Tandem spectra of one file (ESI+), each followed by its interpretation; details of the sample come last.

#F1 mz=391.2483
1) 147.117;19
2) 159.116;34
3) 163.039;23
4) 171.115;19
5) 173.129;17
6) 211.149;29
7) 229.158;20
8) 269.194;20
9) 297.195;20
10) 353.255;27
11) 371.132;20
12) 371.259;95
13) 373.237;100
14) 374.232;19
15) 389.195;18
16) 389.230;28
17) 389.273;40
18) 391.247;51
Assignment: Tentative composition C23H35O5+. Much of the strong signal is not assigned to this ion. Observed at 236 s.

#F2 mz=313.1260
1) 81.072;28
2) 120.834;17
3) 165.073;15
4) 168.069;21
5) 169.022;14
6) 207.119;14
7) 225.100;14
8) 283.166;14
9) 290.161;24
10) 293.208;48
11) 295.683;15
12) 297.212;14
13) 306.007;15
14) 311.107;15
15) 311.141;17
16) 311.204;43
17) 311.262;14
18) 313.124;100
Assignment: No confident formula. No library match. Observed at 185 s.

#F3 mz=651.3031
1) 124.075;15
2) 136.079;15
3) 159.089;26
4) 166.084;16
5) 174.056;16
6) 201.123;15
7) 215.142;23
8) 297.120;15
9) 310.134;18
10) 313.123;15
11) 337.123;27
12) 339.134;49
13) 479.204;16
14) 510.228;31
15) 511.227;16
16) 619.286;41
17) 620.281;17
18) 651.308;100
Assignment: No confident formula. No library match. Observed at 184 s.

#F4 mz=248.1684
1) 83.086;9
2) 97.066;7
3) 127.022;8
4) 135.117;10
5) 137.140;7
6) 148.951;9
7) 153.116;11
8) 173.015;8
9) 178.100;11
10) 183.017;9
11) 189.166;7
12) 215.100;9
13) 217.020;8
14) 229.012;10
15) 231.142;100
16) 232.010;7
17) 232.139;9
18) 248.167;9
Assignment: Neutral losses: NH3 to 231.142. Low-mass fragments fit 83.086 C6H11+. Candidate ion formulas, none certain: C12H26NO2S+ (37% of fragment height). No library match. Observed at 242 s.

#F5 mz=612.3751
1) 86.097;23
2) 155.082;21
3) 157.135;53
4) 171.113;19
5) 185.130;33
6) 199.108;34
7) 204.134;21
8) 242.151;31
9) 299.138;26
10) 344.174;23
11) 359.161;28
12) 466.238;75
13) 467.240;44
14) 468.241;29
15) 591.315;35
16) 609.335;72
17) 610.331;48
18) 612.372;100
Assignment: Low-mass fragments fit 171.113 C8H15N2O2+, 155.082 C7H11N2O2+, 86.097 C5H12N+. Possible markers: 86.097 (leucine or isoleucine immonium). No confident formula. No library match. Observed at 200 s.

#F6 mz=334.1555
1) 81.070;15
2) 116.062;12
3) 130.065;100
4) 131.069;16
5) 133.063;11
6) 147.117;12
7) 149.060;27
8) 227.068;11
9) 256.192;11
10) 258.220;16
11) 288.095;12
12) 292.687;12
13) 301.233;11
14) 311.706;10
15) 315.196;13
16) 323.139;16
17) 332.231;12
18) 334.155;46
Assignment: Low-mass fragments fit 147.117 C11H15+, 130.065 C9H8N+, 81.070 C6H9+. Possible markers: 130.065 (indole methylene). Candidate ion formulas, none certain: C20H20N3O2+ (51% of fragment height). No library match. Observed at 209 s.

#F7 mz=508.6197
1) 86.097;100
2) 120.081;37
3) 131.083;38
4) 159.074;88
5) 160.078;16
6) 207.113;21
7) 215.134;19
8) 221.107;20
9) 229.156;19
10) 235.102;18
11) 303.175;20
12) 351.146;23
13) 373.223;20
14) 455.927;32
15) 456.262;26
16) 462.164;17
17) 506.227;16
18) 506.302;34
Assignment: Low-mass fragments fit 120.081 C8H10N+, 86.097 C5H12N+. Possible markers: 120.081 (phenylalanine immonium), 86.097 (leucine or isoleucine immonium). No confident formula. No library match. Observed at 192 s.

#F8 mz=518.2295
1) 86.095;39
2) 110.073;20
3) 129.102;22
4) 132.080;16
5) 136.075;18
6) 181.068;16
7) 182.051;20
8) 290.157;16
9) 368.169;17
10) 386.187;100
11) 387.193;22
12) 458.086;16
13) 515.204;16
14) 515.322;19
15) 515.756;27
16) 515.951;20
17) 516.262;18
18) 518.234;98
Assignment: Neutral losses: C5H8O4 to 386.187. Low-mass fragments fit 132.080 C9H10N+, 129.102 C6H13N2O+. No confident formula. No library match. Observed at 175 s.

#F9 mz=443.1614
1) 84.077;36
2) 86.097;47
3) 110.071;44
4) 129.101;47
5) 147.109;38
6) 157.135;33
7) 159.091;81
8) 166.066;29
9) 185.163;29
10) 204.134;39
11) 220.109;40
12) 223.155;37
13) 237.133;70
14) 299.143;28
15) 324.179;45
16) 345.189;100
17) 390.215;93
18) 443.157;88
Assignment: Low-mass fragments fit 110.071 C5H8N3+, 86.097 C5H12N+. Possible markers: 110.071 (histidine immonium), 86.097 (leucine or isoleucine immonium). No confident formula. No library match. Observed at 169 s.

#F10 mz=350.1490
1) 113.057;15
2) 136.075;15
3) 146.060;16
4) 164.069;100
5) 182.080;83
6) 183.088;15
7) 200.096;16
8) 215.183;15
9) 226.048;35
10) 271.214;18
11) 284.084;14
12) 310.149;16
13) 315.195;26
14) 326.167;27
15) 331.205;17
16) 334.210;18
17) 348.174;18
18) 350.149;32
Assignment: No confident formula. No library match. Observed at 205 s.

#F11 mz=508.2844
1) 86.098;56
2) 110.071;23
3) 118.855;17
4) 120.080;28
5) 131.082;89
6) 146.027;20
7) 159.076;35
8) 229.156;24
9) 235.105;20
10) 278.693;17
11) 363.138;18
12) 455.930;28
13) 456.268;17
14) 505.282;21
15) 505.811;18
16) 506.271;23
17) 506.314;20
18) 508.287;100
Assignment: Low-mass fragments fit 159.076 C6H11N2O3+, 120.080 C8H10N+. Possible markers: 120.080 (phenylalanine immonium). No confident formula. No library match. Observed at 193 s.

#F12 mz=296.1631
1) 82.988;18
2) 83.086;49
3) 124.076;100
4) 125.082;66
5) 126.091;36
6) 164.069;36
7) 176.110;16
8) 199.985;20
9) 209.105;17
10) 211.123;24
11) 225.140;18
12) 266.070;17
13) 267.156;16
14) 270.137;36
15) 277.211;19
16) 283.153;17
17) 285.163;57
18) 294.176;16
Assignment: Low-mass fragments fit 126.091 C7H12NO+, 125.082 C5H9N4+, 124.076 C7H10NO+, 83.086 C6H11+. No confident formula. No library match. Observed at 220 s.

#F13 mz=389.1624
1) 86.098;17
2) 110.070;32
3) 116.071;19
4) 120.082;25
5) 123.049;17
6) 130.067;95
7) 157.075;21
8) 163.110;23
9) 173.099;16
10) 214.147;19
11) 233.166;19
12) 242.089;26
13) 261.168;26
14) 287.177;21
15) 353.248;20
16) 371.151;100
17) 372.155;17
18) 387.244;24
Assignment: Low-mass fragments fit 116.071 C5H10NO2+. No confident formula. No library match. Observed at 185 s.

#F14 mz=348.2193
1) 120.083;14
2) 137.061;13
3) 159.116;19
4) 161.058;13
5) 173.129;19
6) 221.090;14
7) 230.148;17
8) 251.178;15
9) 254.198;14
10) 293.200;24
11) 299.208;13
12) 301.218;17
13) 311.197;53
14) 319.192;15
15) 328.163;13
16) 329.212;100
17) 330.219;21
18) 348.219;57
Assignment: Low-mass fragments fit 159.116 C12H15+. No confident formula. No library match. Observed at 189 s.

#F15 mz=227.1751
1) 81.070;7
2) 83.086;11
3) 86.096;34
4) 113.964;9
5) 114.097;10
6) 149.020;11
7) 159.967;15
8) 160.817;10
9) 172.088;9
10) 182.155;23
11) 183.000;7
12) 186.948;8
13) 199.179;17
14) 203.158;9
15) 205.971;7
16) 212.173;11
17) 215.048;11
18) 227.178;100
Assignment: Neutral losses: CH3NO to 182.155. Low-mass fragments fit 86.096 C5H12N+, 83.086 C6H11+, 81.070 C6H9+. Possible markers: 86.096 (leucine or isoleucine immonium). No confident formula. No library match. Observed at 192 s.

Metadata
Source: Mus musculus
Acquired on: maXis
This injection: treatment: poly I:C, no Streptococcus; material: cecum
Project: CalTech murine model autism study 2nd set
